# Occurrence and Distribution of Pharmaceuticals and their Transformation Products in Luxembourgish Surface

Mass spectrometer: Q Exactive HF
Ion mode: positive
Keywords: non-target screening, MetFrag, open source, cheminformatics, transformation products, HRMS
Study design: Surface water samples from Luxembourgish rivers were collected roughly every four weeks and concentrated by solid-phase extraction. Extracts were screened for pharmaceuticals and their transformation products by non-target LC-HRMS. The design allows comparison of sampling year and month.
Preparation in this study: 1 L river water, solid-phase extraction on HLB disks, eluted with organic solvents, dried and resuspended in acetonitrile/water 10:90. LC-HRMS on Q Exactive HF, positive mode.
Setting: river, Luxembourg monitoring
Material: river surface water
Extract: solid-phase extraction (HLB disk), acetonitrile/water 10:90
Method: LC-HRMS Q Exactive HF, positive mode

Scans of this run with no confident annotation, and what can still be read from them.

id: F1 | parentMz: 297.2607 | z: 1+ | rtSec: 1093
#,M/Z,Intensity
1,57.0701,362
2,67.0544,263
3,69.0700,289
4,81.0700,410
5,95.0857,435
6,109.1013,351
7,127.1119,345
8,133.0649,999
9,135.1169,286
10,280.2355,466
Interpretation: Precursor loses NH3 to 280.2355. Fragments with one fitting formula: 109.1013 C8H13+, 95.0857 C7H11+, 81.0700 C6H9+, 69.0700 C5H9+, 67.0544 C5H7+, 57.0701 C4H9+. No confident formula. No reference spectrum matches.

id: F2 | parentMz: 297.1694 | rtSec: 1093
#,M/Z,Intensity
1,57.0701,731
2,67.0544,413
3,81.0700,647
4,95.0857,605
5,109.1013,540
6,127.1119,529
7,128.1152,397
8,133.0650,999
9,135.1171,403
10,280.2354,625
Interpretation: Precursor loses C6H10O5 to 135.1171. Fragments with one fitting formula: 135.1171 C10H15+, 127.1119 C8H15O+, 109.1013 C8H13+, 95.0857 C7H11+, 81.0700 C6H9+, 67.0544 C5H7+, 57.0701 C4H9+. Formula candidates: C16H25O5+ (71% of fragment height). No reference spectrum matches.

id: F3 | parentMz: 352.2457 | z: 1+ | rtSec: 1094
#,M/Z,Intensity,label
1,180.0997,393,C8H15NNaO2+
2,196.0946,43,C8H15NNaO3+
3,210.1102,229,C9H17NNaO3+
4,224.1256,27,C10H19NNaO3+
5,334.2352,52,C18H33NNaO3+
6,352.2458,999,C18H35NNaO4+ (precursor)
Interpretation: Tentative composition C18H35NNaO4+. This ion alone may not settle the call. (p = 0.77)

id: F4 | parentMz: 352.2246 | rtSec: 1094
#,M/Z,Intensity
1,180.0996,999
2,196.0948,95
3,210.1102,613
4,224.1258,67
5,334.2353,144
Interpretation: Composition C18H35KNO3+; not identified further. This ion alone may not settle the call.

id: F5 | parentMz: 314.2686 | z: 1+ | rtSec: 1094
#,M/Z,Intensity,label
1,67.0544,456,C5H7+
2,81.0700,999,C6H9+
3,95.0857,961,C7H11+
4,109.1013,759,C8H13+
5,121.1013,473,C9H13+
6,123.1169,496,C9H15+
7,135.1169,599,C10H15+
8,139.1118,421,C9H15O+
9,261.2213,661,C18H29O+
10,279.2319,983,C18H31O2+
Interpretation: C18H36NO3+; most likely C18H32O3 as [M+NH4]+. No structure assigned. (p = 0.94)

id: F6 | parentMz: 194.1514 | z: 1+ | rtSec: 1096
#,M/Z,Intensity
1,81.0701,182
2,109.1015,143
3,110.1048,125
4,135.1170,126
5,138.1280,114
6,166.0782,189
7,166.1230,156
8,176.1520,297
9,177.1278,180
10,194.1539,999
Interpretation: Fragments with one fitting formula: 138.1280 C9H16N+. No confident formula. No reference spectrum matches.

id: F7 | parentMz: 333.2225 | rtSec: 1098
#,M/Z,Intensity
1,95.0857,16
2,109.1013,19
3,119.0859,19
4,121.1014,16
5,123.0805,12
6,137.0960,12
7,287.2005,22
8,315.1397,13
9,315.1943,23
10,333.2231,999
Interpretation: Fragments with one fitting formula: 121.1014 C9H13+, 119.0859 C9H11+, 109.1013 C8H13+, 95.0857 C7H11+. No confident formula. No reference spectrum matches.

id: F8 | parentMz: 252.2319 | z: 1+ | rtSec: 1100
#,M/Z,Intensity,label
1,69.0700,393,C5H9+
2,81.0699,659,C6H9+
3,83.0856,366,C6H11+
4,95.0856,776,C7H11+
5,109.1013,493,C8H13+
6,123.1169,355,C9H15+
7,133.1012,330,C10H13+
8,217.1951,999,C16H25+
9,235.2056,761,C16H27O+
10,252.2320,728,C16H30NO+ (precursor)
Interpretation: C16H30NO+; most likely C16H29NO as [M+H]+. No structure assigned. (p = 0.81)

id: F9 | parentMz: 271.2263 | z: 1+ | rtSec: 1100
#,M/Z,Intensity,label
1,83.0857,434,C6H11+
2,95.0856,804,C7H11+
3,109.1013,999,C8H13+
4,113.0962,935,C7H13O+
5,123.1169,489,C9H15+
6,149.0962,495,C10H13O+
7,211.1482,521,
8,225.1642,742,
9,253.1587,959,
10,253.1953,567,
Interpretation: Tentative composition C16H31O3+. (p = 0.83).
Possible structures for C16H30O3 [M+H]+ (probability): 0.15 CC1(O)CCC2C(C)(C)C(O)CCC2(C)C1CCO | 0.85 something else

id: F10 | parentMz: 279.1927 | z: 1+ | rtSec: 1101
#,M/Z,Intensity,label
1,57.0701,180,C4H9+
2,81.0699,246,C6H9+
3,95.0856,288,C7H11+
4,109.1013,354,C8H13+
5,121.1013,208,C9H13+
6,135.1169,169,C10H15+
7,137.0962,647,C9H13O+
8,139.1118,169,C9H15O+
9,261.2212,174,
10,279.1932,999,C15H28NaO3+ (precursor)
Interpretation: Tentative composition C15H28NaO3+. This ion alone may not settle the call. (p = 0.69)

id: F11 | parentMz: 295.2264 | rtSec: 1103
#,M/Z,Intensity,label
1,57.0701,479,C4H9+
2,69.0700,395,C5H9+
3,95.0856,579,C7H11+
4,109.1013,622,C8H13+
5,121.1014,439,C9H13+
6,123.1169,386,C9H15+
7,191.1797,479,C14H23+
8,277.2163,424,C18H29O2+
9,278.2195,717,
10,295.2265,999,C18H31O3+ (precursor)
Interpretation: Composition C18H31O3+; not identified further. (p = 1.00)

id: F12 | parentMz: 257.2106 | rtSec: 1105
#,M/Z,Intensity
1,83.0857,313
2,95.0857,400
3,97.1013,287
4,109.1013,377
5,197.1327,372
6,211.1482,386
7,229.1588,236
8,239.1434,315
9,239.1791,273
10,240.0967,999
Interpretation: Composition C15H29O3+; not identified further. This scan alone may not settle the call.

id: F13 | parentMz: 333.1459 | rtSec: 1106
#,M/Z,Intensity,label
1,62.9819,44,
2,91.0543,13,C7H7+
3,107.0857,10,C8H11+
4,109.1014,19,C8H13+
5,119.0858,10,C9H11+
6,121.1012,12,C9H13+
7,241.2719,10,
8,287.2005,11,
9,315.1944,16,
10,333.1464,999,C20H22NaO3+ (precursor)
Interpretation: Composition C20H22NaO3+; not identified further. This ion alone may not settle the call. (p = 0.97)

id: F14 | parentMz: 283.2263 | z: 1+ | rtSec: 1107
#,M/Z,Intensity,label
1,67.0544,190,C5H7+
2,81.0700,275,C6H9+
3,95.0856,259,C7H11+
4,97.1013,222,C7H13+
5,107.0856,206,C8H11+
6,109.1013,321,C8H13+
7,121.1013,234,C9H13+
8,125.0962,999,C8H13O+
9,135.1169,199,C10H15+
10,251.2004,221,C16H27O2+
Interpretation: A weak lead: FA 16:2;O methyl ester, C17H30O3, [M+H]+. (p = 0.81)

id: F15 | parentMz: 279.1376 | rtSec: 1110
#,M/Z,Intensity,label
1,57.0701,238,C4H9+
2,81.0700,234,C6H9+
3,95.0857,249,C7H11+
4,105.0336,176,C7H5O+
5,109.1013,222,C8H13+
6,121.1013,154,C9H13+
7,127.1119,151,
8,131.0857,562,C10H11+
9,137.0963,206,C9H13O+
10,159.0806,999,C11H11O+
Interpretation: Tentative composition C19H19O2+. (p = 0.65)

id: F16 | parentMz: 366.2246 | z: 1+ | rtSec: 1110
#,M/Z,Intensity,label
1,164.1047,63,C8H15NNaO+
2,178.1204,317,C9H17NNaO+
3,194.1153,999,C9H17NNaO2+
4,208.0946,196,C9H15NNaO3+
5,222.1101,86,C10H17NNaO3+
6,238.1414,245,C11H21NNaO3+
7,240.1206,106,C10H19NNaO4+
8,316.2246,81,
9,334.2353,391,
10,366.2253,419,C18H33NNaO5+ (precursor)
Interpretation: Tentative composition C18H33NNaO5+. This ion alone may not settle the call. (p = 0.73)

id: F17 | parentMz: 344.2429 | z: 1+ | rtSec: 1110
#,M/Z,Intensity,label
1,57.0702,139,C4H9+
2,109.1014,156,C8H13+
3,155.1068,264,C9H15O2+
4,172.1333,999,C9H18NO2+
5,173.1174,813,C9H17O3+
6,198.1491,167,C11H20NO2+
7,218.1388,162,C10H20NO4+
8,300.2321,130,
9,317.2588,627,
10,327.2430,160,
Interpretation: Tentative composition C18H34NO5+. This scan alone may not settle the call. (p = 0.77)

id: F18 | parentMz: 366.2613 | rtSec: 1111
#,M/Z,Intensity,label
1,178.1204,297,C9H17NNaO+
2,194.1154,999,C9H17NNaO2+
3,196.0946,43,C8H15NNaO3+
4,208.0947,115,C9H15NNaO3+
5,222.1103,81,C10H17NNaO3+
6,238.1415,177,C11H21NNaO3+
7,240.1207,94,C10H19NNaO4+
8,316.2248,49,
9,334.2354,270,C18H33NNaO3+
10,366.2616,120,C19H37NNaO4+ (precursor)
Interpretation: Tentative composition C19H37NNaO4+. (p = 0.73)

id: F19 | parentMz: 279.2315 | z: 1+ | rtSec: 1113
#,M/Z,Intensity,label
1,57.0701,651,C4H9+
2,67.0544,330,C5H7+
3,81.0700,506,C6H9+
4,95.0856,488,C7H11+
5,109.1013,423,C8H13+
6,127.1118,434,C8H15O+
7,131.0856,672,C10H11+
8,135.1169,282,C10H15+
9,159.0806,999,
10,279.2316,487,C18H31O2+ (precursor)
Interpretation: Composition C18H31O2+; not identified further. (p = 1.00)

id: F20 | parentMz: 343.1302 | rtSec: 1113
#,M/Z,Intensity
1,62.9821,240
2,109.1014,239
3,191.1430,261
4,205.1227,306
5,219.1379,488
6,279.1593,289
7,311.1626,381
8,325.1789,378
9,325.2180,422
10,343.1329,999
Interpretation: Fragments with one fitting formula: 109.1014 C8H13+. No confident formula. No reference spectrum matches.

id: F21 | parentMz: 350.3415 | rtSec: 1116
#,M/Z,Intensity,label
1,81.0186,118,
2,81.0700,41,C6H9+
3,83.0856,45,C6H11+
4,94.0265,73,
5,95.0856,47,C7H11+
6,97.1013,48,C7H13+
7,109.1013,41,C8H13+
8,236.1258,63,
9,321.3153,77,C22H41O+
10,350.3417,999,C23H44NO+ (precursor)
Interpretation: Tentative composition C23H44NO+. This ion alone may not settle the call. (p = 0.67)

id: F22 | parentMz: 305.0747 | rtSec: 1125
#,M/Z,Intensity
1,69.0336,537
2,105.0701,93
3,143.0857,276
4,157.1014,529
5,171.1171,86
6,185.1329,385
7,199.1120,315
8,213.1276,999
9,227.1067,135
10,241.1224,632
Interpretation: Fragments with one fitting formula: 105.0701 C8H9+, 69.0336 C4H5O+. Formula candidates: C16H18O2PS+ (92% of fragment height). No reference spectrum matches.

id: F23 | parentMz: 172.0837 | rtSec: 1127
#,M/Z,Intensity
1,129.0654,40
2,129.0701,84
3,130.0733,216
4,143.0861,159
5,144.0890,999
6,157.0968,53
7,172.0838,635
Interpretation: Composition C12H11O+; not identified further. The selected precursor is its M+1 isotope peak.

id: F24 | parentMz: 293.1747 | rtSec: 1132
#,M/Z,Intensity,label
1,57.0701,993,C4H9+
2,81.0700,357,C6H9+
3,127.1119,488,C8H15O+
4,149.0963,806,C10H13O+
5,150.0996,611,
6,179.1432,642,C12H19O+
7,180.1465,708,
8,247.2057,977,
9,248.2090,529,
10,276.2040,999,
Interpretation: Tentative composition C17H25O4+. This scan alone may not settle the call. (p = 0.86)

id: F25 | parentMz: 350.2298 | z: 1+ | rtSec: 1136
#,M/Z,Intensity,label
1,81.0186,288,CH5O4+
2,94.0265,999,C3H5NNaO+
3,95.0343,134,C2H7O4+
4,108.0421,332,C4H7NNaO+
5,123.0054,97,C4H4NaO3+
6,151.0969,557,C6H15O4+
7,166.0840,99,C7H13NNaO2+
8,192.0996,162,C9H15NNaO2+
9,222.1102,236,C10H17NNaO3+
10,350.2310,381,C18H33NNaO4+ (precursor)
Interpretation: C18H33NNaO4+; most likely C18H33NO4 as [M+Na]+. No structure assigned. (p = 0.81)

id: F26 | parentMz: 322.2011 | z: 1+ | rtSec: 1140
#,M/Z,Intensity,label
1,69.0701,290,C5H9+
2,81.0699,384,C6H9+
3,95.0857,476,C7H11+
4,143.0857,415,C11H11+
5,185.1329,510,C14H17+
6,213.1277,596,C15H17O+
7,290.1588,456,
8,290.2085,999,
9,304.2267,335,
10,305.2473,425,
Interpretation: Tentative composition C18H28NO4+. (p = 0.51)

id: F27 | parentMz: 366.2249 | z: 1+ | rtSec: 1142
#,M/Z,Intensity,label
1,178.0841,41,C8H13NNaO2+
2,196.0947,999,C8H15NNaO3+
3,334.2354,139,
4,366.2253,141,C18H33NNaO5+ (precursor)
Interpretation: C18H33NNaO5+; most likely C18H33NO5 as [M+Na]+. No structure assigned. (p = 0.71)

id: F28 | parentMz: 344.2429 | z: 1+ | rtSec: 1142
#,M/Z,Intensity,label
1,111.0805,177,C7H11O+
2,128.1070,174,C7H14NO+
3,139.0755,495,C8H11O2+
4,156.1021,999,C8H14NO2+
5,174.1127,251,C8H16NO3+
6,240.2327,205,C15H30NO+
7,241.2357,679,
8,300.2315,158,
9,317.2586,560,
10,327.2437,215,
Interpretation: Tentative composition C18H34NO5+. This ion alone may not settle the call. (p = 0.70)

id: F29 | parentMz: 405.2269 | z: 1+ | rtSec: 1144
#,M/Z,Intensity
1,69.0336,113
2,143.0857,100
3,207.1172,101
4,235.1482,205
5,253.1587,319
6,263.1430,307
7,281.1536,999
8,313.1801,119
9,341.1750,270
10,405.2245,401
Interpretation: C23H33O6+; most likely C23H32O6 as [M+H]+. No structure assigned.

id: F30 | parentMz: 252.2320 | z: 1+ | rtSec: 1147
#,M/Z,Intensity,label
1,69.0701,378,C5H9+
2,81.0700,575,C6H9+
3,83.0857,343,C6H11+
4,95.0857,691,C7H11+
5,109.1014,476,C8H13+
6,123.1171,315,C9H15+
7,137.1328,344,C10H17+
8,217.1953,999,C16H25+
9,235.2060,750,C16H27O+
10,252.2319,680,C16H30NO+ (precursor)
Interpretation: C16H30NO+; most likely C16H29NO as [M+H]+. No structure assigned. (p = 0.81)

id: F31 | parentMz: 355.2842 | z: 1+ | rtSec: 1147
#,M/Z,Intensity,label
1,69.0701,287,C5H9+
2,95.0858,330,C7H11+
3,109.1014,999,C8H13+
4,123.1170,280,C9H15+
5,149.1326,213,C11H17+
6,151.1486,389,C11H19+
7,235.1482,535,
8,263.1432,216,
9,337.2183,221,
10,355.2834,322,C21H39O4+ (precursor)
Interpretation: C21H39O4+; most likely C21H38O4 as [M+H]+. No structure assigned. (p = 0.76)

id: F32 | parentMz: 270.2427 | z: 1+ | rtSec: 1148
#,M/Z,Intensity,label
1,69.0700,909,C5H9+
2,81.0700,525,C6H9+
3,83.0856,531,C6H11+
4,95.0857,802,C7H11+
5,97.1014,508,C7H13+
6,109.1013,999,C8H13+
7,110.1047,412,
8,111.1171,420,C8H15+
9,123.1171,554,C9H15+
10,217.1952,426,C16H25+
Interpretation: C16H32NO2+; most likely C16H28O2 as [M+NH4]+. No structure assigned. (p = 0.73)

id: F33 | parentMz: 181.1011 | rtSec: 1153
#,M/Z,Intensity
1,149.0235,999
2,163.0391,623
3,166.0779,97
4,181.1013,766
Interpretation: Composition C14H13+; not identified further. Possibly formed in the source. Much of the strong signal is not assigned to this ion.

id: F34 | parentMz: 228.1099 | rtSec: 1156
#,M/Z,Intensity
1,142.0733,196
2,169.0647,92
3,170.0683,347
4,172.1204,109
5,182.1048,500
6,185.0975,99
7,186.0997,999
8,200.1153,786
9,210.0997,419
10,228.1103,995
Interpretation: Composition C15H15O2+; not identified further. The selected precursor is its M+1 isotope peak.
